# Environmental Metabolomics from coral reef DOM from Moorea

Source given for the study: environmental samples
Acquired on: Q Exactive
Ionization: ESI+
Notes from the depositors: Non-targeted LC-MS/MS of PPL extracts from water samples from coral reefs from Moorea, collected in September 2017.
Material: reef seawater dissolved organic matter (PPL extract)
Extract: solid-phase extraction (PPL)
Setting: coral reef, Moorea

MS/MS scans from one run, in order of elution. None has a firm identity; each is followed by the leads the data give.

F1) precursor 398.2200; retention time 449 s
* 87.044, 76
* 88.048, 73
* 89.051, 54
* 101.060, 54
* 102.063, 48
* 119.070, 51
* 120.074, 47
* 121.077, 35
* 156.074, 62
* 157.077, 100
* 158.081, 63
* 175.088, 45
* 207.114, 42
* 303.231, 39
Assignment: By mass alone: 119.070 C5H11O3+, 101.060 C5H9O2+, 87.044 C4H7O2+. No formula scored well. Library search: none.

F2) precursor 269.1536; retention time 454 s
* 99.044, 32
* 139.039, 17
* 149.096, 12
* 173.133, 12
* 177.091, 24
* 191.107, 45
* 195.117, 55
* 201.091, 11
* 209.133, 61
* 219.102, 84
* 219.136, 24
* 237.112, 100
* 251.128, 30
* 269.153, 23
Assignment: Best ion formula, uncertain: C18H21O2+.

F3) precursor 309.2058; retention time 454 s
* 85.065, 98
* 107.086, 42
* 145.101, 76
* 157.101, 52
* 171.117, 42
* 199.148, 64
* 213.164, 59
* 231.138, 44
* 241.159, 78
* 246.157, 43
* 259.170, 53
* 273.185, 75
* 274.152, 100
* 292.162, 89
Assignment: Best ion formula, uncertain: C18H29O4+. A better scan would help confirm this. (p = 0.77).
Peaks: m/z 273.185 C18H25O2+ (loss of 2 H2O); m/z 259.170 C17H23O2+ (loss of CH6O2); m/z 241.159 C17H21O+ (loss of CH8O3); m/z 231.138 C15H19O2+ (loss of C3H10O2); m/z 213.164 C16H21+ (loss of C2H8O4); m/z 199.148 C15H19+; m/z 157.101 C12H13+; m/z 107.086 C8H11+; m/z 85.065 C5H9O+

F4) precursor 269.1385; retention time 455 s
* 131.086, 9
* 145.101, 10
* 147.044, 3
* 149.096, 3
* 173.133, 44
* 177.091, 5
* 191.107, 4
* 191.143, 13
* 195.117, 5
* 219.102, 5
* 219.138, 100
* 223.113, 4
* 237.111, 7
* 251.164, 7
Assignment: Ion formula C14H21O5+; adduct and structure open.

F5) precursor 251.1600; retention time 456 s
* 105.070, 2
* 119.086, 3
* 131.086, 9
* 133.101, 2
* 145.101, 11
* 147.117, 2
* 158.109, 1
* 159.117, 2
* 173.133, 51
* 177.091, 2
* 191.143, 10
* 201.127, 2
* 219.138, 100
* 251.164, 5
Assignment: No formula scored well. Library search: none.

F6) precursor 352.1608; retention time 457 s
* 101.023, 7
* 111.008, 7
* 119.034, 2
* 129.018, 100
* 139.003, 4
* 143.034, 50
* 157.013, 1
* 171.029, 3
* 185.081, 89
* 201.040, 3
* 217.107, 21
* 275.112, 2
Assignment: Tentatively CCCCOC(=O)COC(=O)CC(O)(CC(=O)OC)C(=O)OC or a related isomer (C14H22O9, [M+NH4]+). Class: Carboxylic acids and derivatives. (p = 0.53).
Peaks: m/z 217.107 C10H17O5+; m/z 185.081 C9H13O4+; m/z 143.034 C6H7O4+; m/z 129.018 C5H5O4+; m/z 111.008 C5H3O3+; m/z 101.023 C4H5O3+

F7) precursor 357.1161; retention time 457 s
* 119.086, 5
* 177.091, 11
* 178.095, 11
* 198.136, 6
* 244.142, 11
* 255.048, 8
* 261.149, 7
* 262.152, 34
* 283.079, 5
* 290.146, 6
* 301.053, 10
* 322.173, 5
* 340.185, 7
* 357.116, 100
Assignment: Ion formula C14H22NaO9+; adduct and structure open. This ion alone may not settle the call.

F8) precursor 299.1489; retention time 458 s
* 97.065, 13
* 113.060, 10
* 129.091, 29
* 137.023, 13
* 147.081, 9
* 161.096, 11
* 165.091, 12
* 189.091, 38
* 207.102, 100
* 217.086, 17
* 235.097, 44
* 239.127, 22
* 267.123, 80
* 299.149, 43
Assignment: C15H23O6+; most likely C15H22O6 as [M+H]+. No structure assigned. (p = 0.88).
Peaks: m/z 299.149 C15H23O6+ precursor; m/z 267.123 C14H19O5+ (loss of CH4O); m/z 239.127 C13H19O4+ (loss of C2H4O2); m/z 235.097 C13H15O4+ (loss of C2H8O2); m/z 217.086 C13H13O3+ (loss of C2H10O3); m/z 207.102 C12H15O3+ (loss of C3H8O3); m/z 189.091 C12H13O2+; m/z 165.091 C10H13O2+; m/z 161.096 C11H13O+; m/z 147.081 C10H11O+; m/z 137.023 C7H5O3+; m/z 129.091 C7H13O2+; m/z 113.060 C6H9O2+; m/z 97.065 C6H9O+

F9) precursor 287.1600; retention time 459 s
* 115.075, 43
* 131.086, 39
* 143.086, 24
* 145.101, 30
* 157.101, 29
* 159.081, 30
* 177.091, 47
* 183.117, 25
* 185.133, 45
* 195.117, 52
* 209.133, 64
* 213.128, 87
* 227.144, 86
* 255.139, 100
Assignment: By mass alone: 115.075 C6H11O2+. No formula scored well. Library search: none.

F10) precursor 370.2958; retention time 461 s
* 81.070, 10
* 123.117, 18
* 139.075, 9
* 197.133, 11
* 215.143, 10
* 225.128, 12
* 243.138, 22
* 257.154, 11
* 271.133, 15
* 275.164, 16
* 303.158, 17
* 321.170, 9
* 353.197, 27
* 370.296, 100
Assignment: Best ion formula, uncertain: C21H40NO4+. A better scan would help confirm this. Some main peaks are unassigned, so the spectrum may be mixed.

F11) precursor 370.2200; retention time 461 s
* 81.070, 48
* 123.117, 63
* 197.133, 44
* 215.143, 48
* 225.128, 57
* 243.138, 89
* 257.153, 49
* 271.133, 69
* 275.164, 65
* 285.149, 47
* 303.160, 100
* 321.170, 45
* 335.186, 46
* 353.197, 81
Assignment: Best ion formula, uncertain: C17H33NNaO6+. This ion alone may not settle the call. (p = 0.57).
Peaks: m/z 275.164 C17H23O3+ (loss of H10NNaO3); m/z 243.138 C16H19O2+; m/z 215.143 C15H19O+; m/z 197.133 C15H17+; m/z 123.117 C9H15+; m/z 81.070 C6H9+

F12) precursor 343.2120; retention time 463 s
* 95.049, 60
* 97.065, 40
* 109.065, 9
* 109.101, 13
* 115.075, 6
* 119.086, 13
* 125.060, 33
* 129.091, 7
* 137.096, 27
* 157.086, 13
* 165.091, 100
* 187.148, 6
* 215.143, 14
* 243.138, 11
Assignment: C18H31O6+; most likely C18H30O6 as [M+H]+. No structure assigned. (p = 0.89).
Peaks: m/z 243.138 C16H19O2+; m/z 215.143 C15H19O+; m/z 187.148 C14H19+; m/z 165.091 C10H13O2+; m/z 157.086 C8H13O3+; m/z 137.096 C9H13O+; m/z 129.091 C7H13O2+; m/z 125.060 C7H9O2+; m/z 119.086 C9H11+; m/z 115.075 C6H11O2+; m/z 109.101 C8H13+; m/z 109.065 C7H9O+; m/z 97.065 C6H9O+; m/z 95.049 C6H7O+

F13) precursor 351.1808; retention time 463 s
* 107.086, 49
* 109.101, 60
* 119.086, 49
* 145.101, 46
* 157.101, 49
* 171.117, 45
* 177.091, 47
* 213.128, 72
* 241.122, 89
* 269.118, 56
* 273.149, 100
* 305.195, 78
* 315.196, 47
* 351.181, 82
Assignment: C19H27O6+; most likely C19H26O6 as [M+H]+. No structure assigned. (p = 0.85).
Peaks: m/z 351.181 C19H27O6+ precursor; m/z 273.149 C17H21O3+ (loss of C2H6O3); m/z 269.118 C17H17O3+ (loss of C2H10O3); m/z 241.122 C16H17O2+; m/z 213.128 C15H17O+; m/z 177.091 C11H13O2+; m/z 171.117 C13H15+; m/z 157.101 C12H13+; m/z 119.086 C9H11+; m/z 109.101 C8H13+; m/z 107.086 C8H11+

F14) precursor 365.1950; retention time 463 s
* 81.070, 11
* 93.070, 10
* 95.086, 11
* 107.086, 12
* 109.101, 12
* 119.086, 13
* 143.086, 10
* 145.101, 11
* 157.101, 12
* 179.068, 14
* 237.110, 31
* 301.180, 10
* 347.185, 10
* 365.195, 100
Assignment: C20H29O6+; most likely C20H28O6 as [M+H]+. No structure assigned. A better scan would help confirm this. (p = 0.75).
Peaks: m/z 365.195 C20H29O6+ precursor; m/z 347.185 C20H27O5+ (loss of H2O); m/z 301.180 C19H25O3+ (loss of CH2O2 + H2O); m/z 157.101 C12H13+; m/z 143.086 C11H11+; m/z 119.086 C9H11+; m/z 109.101 C8H13+; m/z 107.086 C8H11+; m/z 95.086 C7H11+; m/z 93.070 C7H9+; m/z 81.070 C6H9+

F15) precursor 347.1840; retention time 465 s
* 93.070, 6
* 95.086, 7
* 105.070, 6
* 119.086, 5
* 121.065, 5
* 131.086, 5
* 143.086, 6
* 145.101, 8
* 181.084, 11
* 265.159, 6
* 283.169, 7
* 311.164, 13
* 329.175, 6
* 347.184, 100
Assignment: Best ion formula, uncertain: C18H28NaO5+. A better scan would help confirm this. (p = 0.76).
Peaks: m/z 347.184 C18H28NaO5+ precursor; m/z 181.084 C8H14NaO3+; m/z 143.086 C11H11+; m/z 121.065 C8H9O+; m/z 119.086 C9H11+; m/z 105.070 C8H9+; m/z 95.086 C7H11+; m/z 93.070 C7H9+

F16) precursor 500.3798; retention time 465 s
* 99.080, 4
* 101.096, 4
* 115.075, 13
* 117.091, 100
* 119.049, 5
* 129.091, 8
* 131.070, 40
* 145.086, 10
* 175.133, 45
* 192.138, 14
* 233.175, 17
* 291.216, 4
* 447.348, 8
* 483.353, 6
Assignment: [M+NH4]+ of C24H50O9, probably PPG (8), CC(O)COC(C)COC(C)COC(C)COC(C)COC(C)COC(C)COC(C)CO. Class: Organooxygen compounds. (p = 0.74).
Ranked candidates for C24H50O9 [M+NH4]+: PPG (8), CC(O)COC(C)COC(C)COC(C)COC(C)COC(C)COC(C)COC(C)CO: 0.74; OCCCOCCCOCCCOCCCOCCCOCCCOCCCOCCCO: 0.05; CC(O)COC(C)COC(C)COC(C)COCC(C)OCC(C)OCC(C)OCC(C)O: 0.04; none of these: 0.17
Peaks: m/z 483.353 C24H51O9+ (loss of NH3); m/z 233.175 C12H25O4+; m/z 192.138 C12H18NO+; m/z 175.133 C9H19O3+; m/z 131.070 C6H11O3+; m/z 129.091 C7H13O2+; m/z 119.049 C8H7O+; m/z 117.091 C6H13O2+; m/z 115.075 C6H11O2+; m/z 101.096 C6H13O+; m/z 99.080 C6H11O+

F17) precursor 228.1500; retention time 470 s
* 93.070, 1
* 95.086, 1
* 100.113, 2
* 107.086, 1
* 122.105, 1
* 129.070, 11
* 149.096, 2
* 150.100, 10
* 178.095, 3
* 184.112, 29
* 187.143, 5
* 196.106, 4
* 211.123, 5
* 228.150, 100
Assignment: Best ion formula, uncertain: C14H18N3+. (p = 0.85).
Peaks: m/z 228.150 C14H18N3+ precursor; m/z 211.123 C14H15N2+ (loss of NH3); m/z 184.112 C13H14N+ (loss of CH4N2); m/z 129.070 C10H9+ (loss of C4H9N3); m/z 107.086 C8H11+; m/z 100.113 C6H14N+; m/z 95.086 C7H11+; m/z 93.070 C7H9+

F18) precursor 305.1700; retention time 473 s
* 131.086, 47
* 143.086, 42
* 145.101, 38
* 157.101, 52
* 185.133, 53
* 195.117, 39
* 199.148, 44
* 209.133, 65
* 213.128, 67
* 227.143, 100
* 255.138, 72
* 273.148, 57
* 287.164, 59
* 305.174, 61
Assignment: By mass alone: 157.101 C12H13+, 143.086 C11H11+. No formula scored well. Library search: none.

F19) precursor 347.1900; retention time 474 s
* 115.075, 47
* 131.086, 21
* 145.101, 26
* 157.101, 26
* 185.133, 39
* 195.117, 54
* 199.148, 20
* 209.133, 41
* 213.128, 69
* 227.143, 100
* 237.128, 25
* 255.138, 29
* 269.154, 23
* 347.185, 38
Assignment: Likely calcium adduct ion: CaC16H34NO2Cl+. (p = 0.53)

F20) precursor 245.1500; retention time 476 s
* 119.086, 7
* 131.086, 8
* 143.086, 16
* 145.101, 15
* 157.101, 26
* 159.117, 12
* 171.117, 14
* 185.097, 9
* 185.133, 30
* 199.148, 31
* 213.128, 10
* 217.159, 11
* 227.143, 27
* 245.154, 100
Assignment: By mass alone: 119.086 C9H11+. No formula scored well. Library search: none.

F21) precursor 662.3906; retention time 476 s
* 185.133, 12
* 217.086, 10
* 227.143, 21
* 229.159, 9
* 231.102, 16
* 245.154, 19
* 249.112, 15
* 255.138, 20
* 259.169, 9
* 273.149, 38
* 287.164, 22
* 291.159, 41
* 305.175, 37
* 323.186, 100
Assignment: Best ion formula, uncertain: C36H56NO10+. (p = 0.72).
Peaks: m/z 323.186 C18H27O5+; m/z 305.175 C18H25O4+; m/z 291.159 C17H23O4+; m/z 287.164 C18H23O3+; m/z 273.149 C17H21O3+; m/z 259.169 C17H23O2+; m/z 255.138 C17H19O2+; m/z 249.112 C14H17O4+; m/z 245.154 C16H21O2+; m/z 231.102 C14H15O3+; m/z 229.159 C16H21O+; m/z 227.143 C16H19O+; m/z 217.086 C13H13O3+; m/z 185.133 C14H17+

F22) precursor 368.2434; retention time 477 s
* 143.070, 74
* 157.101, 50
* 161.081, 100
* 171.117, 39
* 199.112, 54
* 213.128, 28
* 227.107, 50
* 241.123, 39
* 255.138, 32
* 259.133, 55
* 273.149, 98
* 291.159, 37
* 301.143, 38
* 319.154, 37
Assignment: C20H34NO5+; most likely C20H30O5 as [M+NH4]+. No structure assigned. (p = 0.85).
Peaks: m/z 291.159 C17H23O4+ (loss of C3H11NO); m/z 273.149 C17H21O3+ (loss of C3H13NO2); m/z 255.138 C17H19O2+; m/z 199.112 C14H15O+; m/z 171.117 C13H15+; m/z 161.081 C7H13O4+; m/z 157.101 C12H13+; m/z 143.070 C7H11O3+

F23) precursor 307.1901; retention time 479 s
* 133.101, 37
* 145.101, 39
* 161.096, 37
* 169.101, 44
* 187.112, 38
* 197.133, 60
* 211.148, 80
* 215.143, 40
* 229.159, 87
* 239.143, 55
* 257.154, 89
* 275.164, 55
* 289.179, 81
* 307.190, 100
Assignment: C18H27O4+; most likely C18H26O4 as [M+H]+. No structure assigned. (p = 0.79).
Peaks: m/z 307.190 C18H27O4+ precursor; m/z 289.179 C18H25O3+ (loss of H2O); m/z 275.164 C17H23O3+ (loss of CH4O); m/z 257.154 C17H21O2+ (loss of CH6O2); m/z 239.143 C17H19O+ (loss of CH8O3); m/z 229.159 C16H21O+ (loss of C2H6O3); m/z 215.143 C15H19O+ (loss of C3H8O3); m/z 211.148 C16H19+ (loss of C2H8O4); m/z 197.133 C15H17+; m/z 187.112 C13H15O+; m/z 161.096 C11H13O+; m/z 133.101 C10H13+

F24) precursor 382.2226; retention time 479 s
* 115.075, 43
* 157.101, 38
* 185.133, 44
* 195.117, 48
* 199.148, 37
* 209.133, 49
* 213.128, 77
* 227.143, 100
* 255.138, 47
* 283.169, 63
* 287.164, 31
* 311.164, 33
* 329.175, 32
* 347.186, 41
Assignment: C20H32NO6+; most likely C20H28O6 as [M+NH4]+. No structure assigned. (p = 1.00).
Peaks: m/z 347.186 C20H27O5+ (loss of H2O + NH3); m/z 329.175 C20H25O4+ (loss of 2 H2O + NH3); m/z 311.164 C20H23O3+ (loss of H9NO3); m/z 287.164 C18H23O3+ (loss of C2H9NO3); m/z 283.169 C19H23O2+ (loss of CH9NO4); m/z 255.138 C17H19O2+; m/z 209.133 C16H17+; m/z 199.148 C15H19+; m/z 195.117 C15H15+; m/z 185.133 C14H17+; m/z 157.101 C12H13+; m/z 115.075 C6H11O2+

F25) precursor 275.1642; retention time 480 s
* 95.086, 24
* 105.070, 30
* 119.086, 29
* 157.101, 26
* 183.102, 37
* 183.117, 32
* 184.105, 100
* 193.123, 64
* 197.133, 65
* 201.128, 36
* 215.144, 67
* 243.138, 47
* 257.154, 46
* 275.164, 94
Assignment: Ion formula C17H23O3+; adduct and structure open. (p = 0.99).
Peaks: m/z 275.164 C17H23O3+ precursor; m/z 257.154 C17H21O2+ (loss of H2O); m/z 243.138 C16H19O2+ (loss of CH4O); m/z 215.144 C15H19O+ (loss of C2H4O2); m/z 201.128 C14H17O+ (loss of C3H6O2); m/z 197.133 C15H17+ (loss of C2H6O3); m/z 193.123 C12H17O2+ (loss of C5H6O); m/z 183.117 C14H15+ (loss of C3H8O3); m/z 183.102 C10H15O3+ (loss of C7H8); m/z 157.101 C12H13+; m/z 119.086 C9H11+; m/z 105.070 C8H9+; m/z 95.086 C7H11+

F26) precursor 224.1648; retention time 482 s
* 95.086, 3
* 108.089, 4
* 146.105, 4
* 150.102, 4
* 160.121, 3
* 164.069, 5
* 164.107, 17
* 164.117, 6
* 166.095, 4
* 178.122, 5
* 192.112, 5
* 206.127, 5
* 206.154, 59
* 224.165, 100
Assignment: C13H22NO2+; most likely C13H21NO2 as [M+H]+. No structure assigned. (p = 0.84).
Peaks: m/z 224.165 C13H22NO2+ precursor; m/z 206.154 C13H20NO+ (loss of H2O); m/z 164.107 C10H14NO+ (loss of C3H8O); m/z 95.086 C7H11+

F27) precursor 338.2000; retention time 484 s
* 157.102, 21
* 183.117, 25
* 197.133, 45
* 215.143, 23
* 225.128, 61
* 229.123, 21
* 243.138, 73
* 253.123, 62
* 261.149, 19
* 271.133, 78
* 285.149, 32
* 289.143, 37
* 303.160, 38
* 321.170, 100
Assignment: Likely calcium adduct ion: CaC17H32NO3+. (p = 0.54)

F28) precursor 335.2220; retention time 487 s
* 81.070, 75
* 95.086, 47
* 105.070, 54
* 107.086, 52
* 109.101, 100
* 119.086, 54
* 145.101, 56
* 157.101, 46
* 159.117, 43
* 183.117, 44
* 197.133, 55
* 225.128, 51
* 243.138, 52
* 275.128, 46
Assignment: C20H31O4+; most likely C20H30O4 as [M+H]+. No structure assigned. (p = 0.85).
Peaks: m/z 183.117 C14H15+; m/z 159.117 C12H15+; m/z 157.101 C12H13+; m/z 119.086 C9H11+; m/z 109.101 C8H13+; m/z 107.086 C8H11+; m/z 105.070 C8H9+; m/z 95.086 C7H11+; m/z 81.070 C6H9+

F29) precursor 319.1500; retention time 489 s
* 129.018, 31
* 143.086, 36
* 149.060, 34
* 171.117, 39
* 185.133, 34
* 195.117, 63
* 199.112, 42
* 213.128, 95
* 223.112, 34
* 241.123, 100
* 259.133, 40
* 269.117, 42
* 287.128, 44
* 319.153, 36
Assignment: Likely calcium adduct ion: CaC13H29NO3S+. (p = 0.56)
